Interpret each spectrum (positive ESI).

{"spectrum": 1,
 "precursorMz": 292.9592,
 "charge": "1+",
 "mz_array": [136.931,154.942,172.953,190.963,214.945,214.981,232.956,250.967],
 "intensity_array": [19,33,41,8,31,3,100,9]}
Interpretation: Reads as inorganic or metal-containing ion. tR 44 s.

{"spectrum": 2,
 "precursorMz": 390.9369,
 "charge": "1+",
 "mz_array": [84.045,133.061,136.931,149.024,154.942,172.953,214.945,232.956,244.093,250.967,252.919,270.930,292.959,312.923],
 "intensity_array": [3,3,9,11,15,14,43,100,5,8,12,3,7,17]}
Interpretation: Reads as inorganic or metal-containing ion. tR 45 s.

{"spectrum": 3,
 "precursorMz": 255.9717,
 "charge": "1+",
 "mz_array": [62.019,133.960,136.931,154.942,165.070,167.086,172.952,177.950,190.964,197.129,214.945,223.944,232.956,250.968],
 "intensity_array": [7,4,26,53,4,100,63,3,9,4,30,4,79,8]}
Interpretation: Reads as inorganic or metal-containing ion. tR 45 s.

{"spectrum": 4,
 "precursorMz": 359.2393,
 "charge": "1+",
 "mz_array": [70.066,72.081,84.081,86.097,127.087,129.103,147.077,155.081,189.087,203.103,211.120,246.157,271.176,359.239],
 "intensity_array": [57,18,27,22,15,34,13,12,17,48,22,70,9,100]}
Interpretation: Ion formula probably C15H31N6O4+. tR 53 s.
Fragment ions: 70.066: C4H8N+; 72.081: C4H10N+; 84.081: C5H10N+; 86.097: C5H12N+; 127.087: C6H11N2O+; 129.103: C6H13N2O+; 147.077: C5H11N2O3+; 155.081: C7H11N2O2+; 189.087: C7H13N2O4+; 203.103: C8H15N2O4+; 211.120: C9H15N4O2+; 246.157: C9H20N5O3+; 271.176: C12H23N4O3+ (C3H8N2O lost); 359.239: precursor

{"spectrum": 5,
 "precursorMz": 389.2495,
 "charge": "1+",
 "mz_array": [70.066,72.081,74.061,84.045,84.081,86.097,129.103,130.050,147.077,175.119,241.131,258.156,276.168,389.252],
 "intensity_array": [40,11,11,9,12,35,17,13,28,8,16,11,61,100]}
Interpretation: Small ions: 147.077 C5H11N2O3+, 130.050 C5H8NO3+, 129.103 C6H13N2O+, 86.097 C5H12N+, 84.081 C5H10N+, 84.045 C4H6NO+, 74.061 C3H8NO+, 72.081 C4H10N+, 70.066 C4H8N+. Possible markers: 86.097 (leucine or isoleucine immonium), 84.081 (lysine or pipecolate immonium), 84.045 (glutamate or glutamine fragment). tR 53 s.

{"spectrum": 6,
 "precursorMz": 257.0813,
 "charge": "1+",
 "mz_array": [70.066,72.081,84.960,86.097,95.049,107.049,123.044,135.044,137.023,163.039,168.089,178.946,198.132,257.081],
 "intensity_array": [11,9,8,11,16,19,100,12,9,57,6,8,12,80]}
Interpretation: Small ions: 123.044 C7H7O2+, 107.049 C7H7O+, 95.049 C6H7O+, 86.097 C5H12N+, 72.081 C4H10N+, 70.066 C4H8N+. tR 56 s.

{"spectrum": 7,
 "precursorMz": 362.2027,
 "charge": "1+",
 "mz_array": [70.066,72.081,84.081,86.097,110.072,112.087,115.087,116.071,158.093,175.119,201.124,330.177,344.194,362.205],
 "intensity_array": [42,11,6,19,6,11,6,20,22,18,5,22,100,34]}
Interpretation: Tentative formulas, best first: C14H28N5O6+ (97% of fragment height). The first would be C14H27N5O6 as [M+H]+. Assuming C14H28N5O6+: peaks explained: 344.194 C14H26N5O5+, 330.177 C13H24N5O5+, 201.124 C9H17N2O3+, 175.119 C6H15N4O2+, 158.093 C6H12N3O2+, 116.071 C5H10NO2+, 115.087 C5H11N2O+, 112.087 C5H10N3+, 110.072 C5H8N3+, 86.097 C5H12N+, 84.081 C5H10N+, 72.081 C4H10N+, 70.066 C4H8N+. Mass differences fit CH4O to 330.177. tR 67 s.

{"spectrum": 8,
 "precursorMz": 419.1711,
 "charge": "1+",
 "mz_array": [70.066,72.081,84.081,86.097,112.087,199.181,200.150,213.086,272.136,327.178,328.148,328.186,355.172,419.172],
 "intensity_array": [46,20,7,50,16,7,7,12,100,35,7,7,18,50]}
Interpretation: Small ions: 112.087 C5H10N3+, 86.097 C5H12N+, 84.081 C5H10N+, 72.081 C4H10N+, 70.066 C4H8N+. Possible markers: 86.097 (leucine or isoleucine immonium), 70.066 (proline immonium). tR 70 s.

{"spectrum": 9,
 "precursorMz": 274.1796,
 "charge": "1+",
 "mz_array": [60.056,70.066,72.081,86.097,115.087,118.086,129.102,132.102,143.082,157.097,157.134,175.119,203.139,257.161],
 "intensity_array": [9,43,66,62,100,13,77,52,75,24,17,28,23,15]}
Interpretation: Small ions: 132.102 C6H14NO2+, 118.086 C5H12NO2+, 86.097 C5H12N+, 72.081 C4H10N+, 70.066 C4H8N+. Possible markers: 86.097 (leucine or isoleucine immonium), 70.066 (proline immonium). tR 73 s.

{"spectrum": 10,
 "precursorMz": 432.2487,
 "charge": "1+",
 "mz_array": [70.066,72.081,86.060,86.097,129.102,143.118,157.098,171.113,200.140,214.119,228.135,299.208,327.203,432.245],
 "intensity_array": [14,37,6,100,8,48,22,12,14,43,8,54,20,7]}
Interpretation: Tentative formulas, best first: C23H34N3O5+ (100% of fragment height). Small ions: 171.113 C8H15N2O2+, 157.098 C7H13N2O2+, 143.118 C7H15N2O+, 129.102 C6H13N2O+, 86.097 C5H12N+, 86.060 C4H8NO+, 72.081 C4H10N+, 70.066 C4H8N+. Possible markers: 86.097 (leucine or isoleucine immonium). tR 81 s.

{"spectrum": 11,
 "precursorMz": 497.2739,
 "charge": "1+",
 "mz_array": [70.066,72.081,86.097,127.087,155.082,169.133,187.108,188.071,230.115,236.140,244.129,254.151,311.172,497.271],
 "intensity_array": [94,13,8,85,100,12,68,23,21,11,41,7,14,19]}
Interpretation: Tentatively CC(NC(=O)C1CCCN1C(=O)CNC(=O)C(NC(=O)C1CCCN1C(=O)CN)C(C)C)C(=O)O or a related isomer (C22H36N6O7, [M+H]+). Likely class: Polypeptides. tR 87 s.
Fragment ions: 70.066: C4H8N+; 72.081: C4H10N+; 86.097: C5H12N+; 127.087: C6H11N2O+; 155.082: C7H11N2O2+; 169.133: C9H17N2O+; 187.108: C8H15N2O3+; 188.071: C11H10NO2+; 230.115: C9H16N3O4+; 236.140: C12H18N3O2+; 244.129: C10H18N3O4+; 254.151: C12H20N3O3+; 311.172: C14H23N4O4+; 497.271: precursor
Chance of each structure for C22H36N6O7 [M+H]+: CC(NC(=O)C1CCCN1C(=O)CNC(=O)C(NC(=O)C1CCCN1C(=O)CN)C(C)C)C(=O)O (68%); other (32%)

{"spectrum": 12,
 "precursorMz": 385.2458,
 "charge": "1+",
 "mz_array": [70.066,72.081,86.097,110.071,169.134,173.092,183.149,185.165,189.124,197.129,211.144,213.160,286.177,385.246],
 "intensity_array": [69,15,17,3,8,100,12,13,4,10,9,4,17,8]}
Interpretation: Ion C18H33N4O5+, likely [M+H]+ of C18H32N4O5; structure open. tR 93 s.
Fragment ions: 70.066: C4H8N+; 72.081: C4H10N+; 86.097: C5H12N+; 169.134: C9H17N2O+; 173.092: C7H13N2O3+; 183.149: C10H19N2O+; 185.165: C10H21N2O+; 189.124: C8H17N2O3+; 197.129: C10H17N2O2+; 211.144: C11H19N2O2+; 286.177: C13H24N3O4+ (C5H9NO lost); 385.246: precursor

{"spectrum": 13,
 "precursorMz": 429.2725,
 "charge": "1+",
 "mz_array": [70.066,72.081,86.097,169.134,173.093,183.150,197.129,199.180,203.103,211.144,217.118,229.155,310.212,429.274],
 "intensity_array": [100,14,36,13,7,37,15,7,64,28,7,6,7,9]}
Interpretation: Ion formula probably C20H37N4O6+. This scan alone may not settle the call. tR 109 s.
Fragment ions: 70.066: C4H8N+; 72.081: C4H10N+; 86.097: C5H12N+; 169.134: C9H17N2O+; 173.093: C7H13N2O3+; 183.150: C10H19N2O+; 197.129: C10H17N2O2+; 199.180: C11H23N2O+; 203.103: C8H15N2O4+; 211.144: C11H19N2O2+; 217.118: C9H17N2O4+; 229.155: C11H21N2O3+; 310.212: C16H28N3O3+; 429.274: precursor

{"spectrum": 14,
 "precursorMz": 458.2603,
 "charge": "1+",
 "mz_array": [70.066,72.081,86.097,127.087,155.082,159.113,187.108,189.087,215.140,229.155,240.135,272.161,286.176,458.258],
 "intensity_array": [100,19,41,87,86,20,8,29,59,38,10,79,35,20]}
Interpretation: Small ions: 159.113 C7H15N2O2+, 155.082 C7H11N2O2+, 127.087 C6H11N2O+, 86.097 C5H12N+, 72.081 C4H10N+, 70.066 C4H8N+. Possible markers: 86.097 (leucine or isoleucine immonium), 70.066 (proline immonium). tR 129 s.

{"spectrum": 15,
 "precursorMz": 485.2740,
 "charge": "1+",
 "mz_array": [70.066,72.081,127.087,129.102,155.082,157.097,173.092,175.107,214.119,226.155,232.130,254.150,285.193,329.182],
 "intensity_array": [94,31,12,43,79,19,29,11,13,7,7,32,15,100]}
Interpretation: Small ions: 173.092 C7H13N2O3+, 157.097 C7H13N2O2+, 155.082 C7H11N2O2+, 129.102 C6H13N2O+, 127.087 C6H11N2O+, 72.081 C4H10N+, 70.066 C4H8N+. Possible markers: 70.066 (proline immonium). tR 135 s.

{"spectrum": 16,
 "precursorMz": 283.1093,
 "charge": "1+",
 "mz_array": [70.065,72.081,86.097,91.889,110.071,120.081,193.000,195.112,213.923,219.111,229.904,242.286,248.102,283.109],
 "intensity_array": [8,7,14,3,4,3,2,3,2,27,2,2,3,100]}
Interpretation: Ion C11H20N2NaO3S+, likely [M+Na]+ of C11H20N2O3S; structure open. Likely class: Carboxylic acids and derivatives. Another ion of the same compound would help confirm this. tR 136 s.
Fragment ions: 70.065: C4H8N+; 72.081: C4H10N+; 86.097: C5H12N+; 120.081: C8H10N+; 195.112: C10H15N2O2+ (CH5NaOS lost); 219.111: C10H16N2NaO2+ (CH4OS lost); 283.109: precursor

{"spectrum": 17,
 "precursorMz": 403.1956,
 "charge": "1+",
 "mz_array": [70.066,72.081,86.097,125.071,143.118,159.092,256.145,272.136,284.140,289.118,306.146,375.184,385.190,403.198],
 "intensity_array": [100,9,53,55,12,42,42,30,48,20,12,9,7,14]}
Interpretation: Small ions: 159.092 C10H11N2+, 143.118 C7H15N2O+, 125.071 C6H9N2O+, 86.097 C5H12N+, 72.081 C4H10N+, 70.066 C4H8N+. Possible markers: 159.092 (tryptophan immonium), 86.097 (leucine or isoleucine immonium), 70.066 (proline immonium). tR 145 s.

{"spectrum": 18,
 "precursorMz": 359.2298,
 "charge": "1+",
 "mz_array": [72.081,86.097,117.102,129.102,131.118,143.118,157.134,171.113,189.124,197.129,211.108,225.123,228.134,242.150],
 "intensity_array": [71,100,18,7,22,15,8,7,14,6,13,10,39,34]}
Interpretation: Tentatively Leu-Gln-Val, CC(C)CC(N)C(=O)NC(CCC(N)=O)C(=O)NC(C(=O)O)C(C)C or a related isomer (C16H30N4O5, [M+H]+). tR 162 s.
Fragment ions: 72.081: C4H10N+; 86.097: C5H12N+; 117.102: C5H13N2O+; 129.102: C6H13N2O+; 131.118: C6H15N2O+; 143.118: C7H15N2O+; 157.134: C8H17N2O+; 171.113: C8H15N2O2+; 189.124: C8H17N2O3+; 197.129: C10H17N2O2+; 211.108: C10H15N2O3+; 225.123: C11H17N2O3+; 228.134: C10H18N3O3+; 242.150: C11H20N3O3+
Chance of each structure for C16H30N4O5 [M+H]+: Leu-Gln-Val, CC(C)CC(N)C(=O)NC(CCC(N)=O)C(=O)NC(C(=O)O)C(C)C (7%); Val-Gln-Ile, CCC(C)C(NC(=O)C(CCC(N)=O)NC(=O)C(N)C(C)C)C(=O)O (5%); Val-Gln-Leu, CC(C)CC(NC(=O)C(CCC(N)=O)NC(=O)C(N)C(C)C)C(=O)O (4%); other (84%)

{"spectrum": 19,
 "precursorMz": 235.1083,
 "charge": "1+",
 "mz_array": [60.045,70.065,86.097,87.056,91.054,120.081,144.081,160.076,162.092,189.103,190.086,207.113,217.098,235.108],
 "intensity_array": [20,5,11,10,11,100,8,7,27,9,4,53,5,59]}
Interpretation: Tentatively CYCLO(-PHE-SER), O=C1NC(Cc2ccccc2)C(=O)NC1CO or a related isomer (C12H14N2O3, [M+H]+). tR 165 s.
Fragment ions: 60.045: C2H6NO+; 70.065: C4H8N+; 87.056: C3H7N2O+; 91.054: C7H7+; 120.081: C8H10N+; 144.081: C10H10N+ (C2H5NO3 lost); 160.076: C10H10NO+ (C2H5NO2 lost); 162.092: C10H12NO+ (C2H3NO2 lost); 189.103: C11H13N2O+ (CH2O2 lost); 207.113: C11H15N2O2+ (CO lost); 217.098: C12H13N2O2+ (H2O lost); 235.108: precursor
Chance of each structure: CYCLO(-PHE-SER), O=C1NC(Cc2ccccc2)C(=O)NC1CO as [M+H]+ (62%); Ser-phe, NC(CO)C(=O)NC(Cc1ccccc1)C(=O)O as [M+H-H2O]+ (6%); other (32%)

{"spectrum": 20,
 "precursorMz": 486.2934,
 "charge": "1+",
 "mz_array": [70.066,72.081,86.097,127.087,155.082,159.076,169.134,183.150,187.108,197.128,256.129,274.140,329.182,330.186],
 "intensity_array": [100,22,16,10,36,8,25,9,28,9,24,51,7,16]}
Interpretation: Ion formula probably C22H40N5O7+. This spectrum alone may not be enough to confirm it. tR 167 s.
Fragment ions: 70.066: C4H8N+; 72.081: C4H10N+; 86.097: C5H12N+; 127.087: C6H11N2O+; 155.082: C7H11N2O2+; 159.076: C6H11N2O3+; 169.134: C9H17N2O+; 183.150: C10H19N2O+; 187.108: C8H15N2O3+; 197.128: C10H17N2O2+; 256.129: C11H18N3O4+; 274.140: C11H20N3O5+; 329.182: C14H25N4O5+

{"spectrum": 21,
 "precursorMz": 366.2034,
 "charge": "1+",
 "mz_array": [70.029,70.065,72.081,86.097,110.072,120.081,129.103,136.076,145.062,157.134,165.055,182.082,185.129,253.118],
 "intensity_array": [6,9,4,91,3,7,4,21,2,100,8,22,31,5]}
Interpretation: Tentatively Ala-Ile-Tyr, CCC(C)C(NC(=O)C(C)N)C(=O)NC(Cc1ccc(O)cc1)C(=O)O or a related isomer (C18H27N3O5, [M+H]+). Likely class: Polypeptides. tR 167 s.
Fragment ions: 70.029: C3H4NO+; 70.065: C4H8N+; 86.097: C5H12N+; 120.081: C8H10N+; 136.076: C8H10NO+; 157.134: C8H17N2O+; 165.055: C9H9O3+; 182.082: C9H12NO3+; 185.129: C9H17N2O2+; 253.118: C12H17N2O4+
Chance of each structure for C18H27N3O5 [M+H]+: Ile-Ala-Tyr, CCC(C)C(N)C(=O)NC(C)C(=O)NC(Cc1ccc(O)cc1)C(=O)O (17%); Ala-Ile-Tyr, CCC(C)C(NC(=O)C(C)N)C(=O)NC(Cc1ccc(O)cc1)C(=O)O (10%); Leu-Ala-Tyr, CC(C)CC(N)C(=O)NC(C)C(=O)NC(Cc1ccc(O)cc1)C(=O)O (6%); other (67%)

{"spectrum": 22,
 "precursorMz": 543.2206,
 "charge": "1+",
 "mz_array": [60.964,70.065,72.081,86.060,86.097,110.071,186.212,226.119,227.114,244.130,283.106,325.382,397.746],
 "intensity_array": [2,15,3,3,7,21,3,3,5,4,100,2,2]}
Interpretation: Ion formula probably C28H32N4NaO6+. Another ion of the same compound would help confirm this. tR 177 s.
Fragment ions: 70.065: C4H8N+; 86.097: C5H12N+; 110.071: C5H8N3+; 227.114: C9H15N4O3+; 244.130: C10H18N3O4+; 283.106: C14H16N2NaO3+

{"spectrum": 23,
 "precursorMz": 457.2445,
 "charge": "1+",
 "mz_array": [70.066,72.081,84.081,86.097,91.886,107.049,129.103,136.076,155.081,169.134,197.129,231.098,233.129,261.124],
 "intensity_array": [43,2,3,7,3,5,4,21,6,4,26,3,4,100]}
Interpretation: Tentatively Mabetailiamide, CC(C)C1NC(=O)C2CCCN2C(=O)C(Cc2ccc(O)cc2)NC(=O)C2CCCN2C1=O or a related isomer (C24H32N4O5, [M+H]+). Likely class: Carboxylic acids and derivatives. tR 178 s.
Fragment ions: 70.066: C4H8N+; 86.097: C5H12N+; 107.049: C7H7O+; 129.103: C6H13N2O+; 136.076: C8H10NO+; 155.081: C7H11N2O2+; 169.134: C9H17N2O+; 197.129: C10H17N2O2+; 233.129: C13H17N2O2+; 261.124: C14H17N2O3+
Chance of each structure for C24H32N4O5 [M+H]+: Mabetailiamide, CC(C)C1NC(=O)C2CCCN2C(=O)C(Cc2ccc(O)cc2)NC(=O)C2CCCN2C1=O (58%); other (42%)

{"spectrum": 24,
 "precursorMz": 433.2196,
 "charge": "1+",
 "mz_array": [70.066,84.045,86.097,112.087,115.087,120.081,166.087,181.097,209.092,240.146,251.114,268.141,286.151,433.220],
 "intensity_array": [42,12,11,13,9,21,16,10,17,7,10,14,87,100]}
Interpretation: Ion C20H29N6O5+, likely [M+H]+ of C20H28N6O5; structure open. tR 182 s.
Fragment ions: 70.066: C4H8N+; 84.045: C4H6NO+; 86.097: C5H12N+; 112.087: C5H10N3+; 115.087: C5H11N2O+; 120.081: C8H10N+; 166.087: C9H12NO2+; 181.097: C9H13N2O2+; 209.092: C10H13N2O3+; 240.146: C10H18N5O2+; 251.114: C11H15N4O3+; 268.141: C11H18N5O3+; 286.151: C11H20N5O4+; 433.220: precursor
Chance of each structure: N=C(N)NCCCC(NC(=O)C1CCC(=O)N1)C(=O)NC(Cc1ccccc1)C(=O)O as [M+H]+ (in silico) (16%); Glu-Arg-Phe, NC(N)=NCCCC(NC(=O)C(N)CCC(=O)O)C(=O)NC(Cc1ccccc1)C(=O)O as [M+H-H2O]+ (5%); other (79%)

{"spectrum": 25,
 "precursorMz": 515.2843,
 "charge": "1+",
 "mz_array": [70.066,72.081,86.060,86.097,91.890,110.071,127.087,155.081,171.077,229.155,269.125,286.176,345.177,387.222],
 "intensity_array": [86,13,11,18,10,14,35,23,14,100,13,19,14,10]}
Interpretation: Ion formula probably C22H39N6O8+. tR 187 s.
Fragment ions: 70.066: C4H8N+; 72.081: C4H10N+; 86.060: C4H8NO+; 86.097: C5H12N+; 110.071: C5H8N3+; 127.087: C6H11N2O+; 155.081: C7H11N2O2+; 171.077: C7H11N2O3+; 229.155: C11H21N2O3+; 269.125: C11H17N4O4+; 286.176: C13H24N3O4+; 345.177: C14H25N4O6+

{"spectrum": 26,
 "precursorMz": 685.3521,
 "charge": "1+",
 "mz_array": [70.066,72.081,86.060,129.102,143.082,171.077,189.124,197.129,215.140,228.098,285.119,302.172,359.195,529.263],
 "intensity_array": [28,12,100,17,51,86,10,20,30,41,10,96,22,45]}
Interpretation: Small ions: 171.077 C7H11N2O3+, 143.082 C6H11N2O2+, 129.102 C6H13N2O+, 86.060 C4H8NO+, 72.081 C4H10N+, 70.066 C4H8N+. Possible markers: 70.066 (proline immonium). tR 197 s.

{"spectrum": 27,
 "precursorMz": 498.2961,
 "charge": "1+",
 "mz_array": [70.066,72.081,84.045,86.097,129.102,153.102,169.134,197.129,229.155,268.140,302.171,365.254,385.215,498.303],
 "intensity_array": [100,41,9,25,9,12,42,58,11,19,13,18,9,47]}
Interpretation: Small ions: 169.134 C9H17N2O+, 153.102 C8H13N2O+, 86.097 C5H12N+, 84.045 C4H6NO+, 72.081 C4H10N+, 70.066 C4H8N+. Possible markers: 86.097 (leucine or isoleucine immonium), 70.066 (proline immonium). tR 202 s.

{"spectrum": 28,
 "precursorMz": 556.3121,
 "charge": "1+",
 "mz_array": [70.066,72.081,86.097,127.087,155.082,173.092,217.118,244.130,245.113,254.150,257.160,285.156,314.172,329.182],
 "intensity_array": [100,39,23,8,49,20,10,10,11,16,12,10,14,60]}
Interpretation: Small ions: 173.092 C7H13N2O3+, 155.082 C7H11N2O2+, 127.087 C6H11N2O+, 86.097 C5H12N+, 72.081 C4H10N+, 70.066 C4H8N+. Possible markers: 86.097 (leucine or isoleucine immonium), 70.066 (proline immonium). tR 209 s.

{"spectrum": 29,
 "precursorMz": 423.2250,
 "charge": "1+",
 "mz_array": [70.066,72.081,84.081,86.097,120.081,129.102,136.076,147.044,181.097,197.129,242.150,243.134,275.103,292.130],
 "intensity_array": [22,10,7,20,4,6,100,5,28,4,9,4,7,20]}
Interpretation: Tentatively Tyr-Gln-Leu, CC(C)CC(NC(=O)C(CCC(N)=O)NC(=O)C(N)Cc1ccc(O)cc1)C(=O)O or a related isomer (C20H30N4O6, [M+H]+). Likely class: Carboxylic acids and derivatives. tR 229 s.
Fragment ions: 70.066: C4H8N+; 72.081: C4H10N+; 84.081: C5H10N+; 86.097: C5H12N+; 120.081: C8H10N+; 129.102: C6H13N2O+; 136.076: C8H10NO+; 147.044: C9H7O2+; 181.097: C9H13N2O2+; 197.129: C10H17N2O2+; 242.150: C11H20N3O3+; 243.134: C11H19N2O4+; 275.103: C14H15N2O4+; 292.130: C14H18N3O4+
Chance of each structure for C20H30N4O6 [M+H]+: Tyr-Gln-Leu, CC(C)CC(NC(=O)C(CCC(N)=O)NC(=O)C(N)Cc1ccc(O)cc1)C(=O)O (34%); Tyr-Gln-Ile, CCC(C)C(NC(=O)C(CCC(N)=O)NC(=O)C(N)Cc1ccc(O)cc1)C(=O)O (11%); other (55%)

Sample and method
Instrument: Q Exactive
Study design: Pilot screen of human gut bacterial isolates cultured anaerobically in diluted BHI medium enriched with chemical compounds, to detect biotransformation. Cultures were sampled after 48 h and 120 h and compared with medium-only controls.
Extract: methanol-water (1:1)
Run type: medium control
Time: 120 h
Method: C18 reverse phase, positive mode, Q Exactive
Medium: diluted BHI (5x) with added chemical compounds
Setting: anaerobic culture
Project: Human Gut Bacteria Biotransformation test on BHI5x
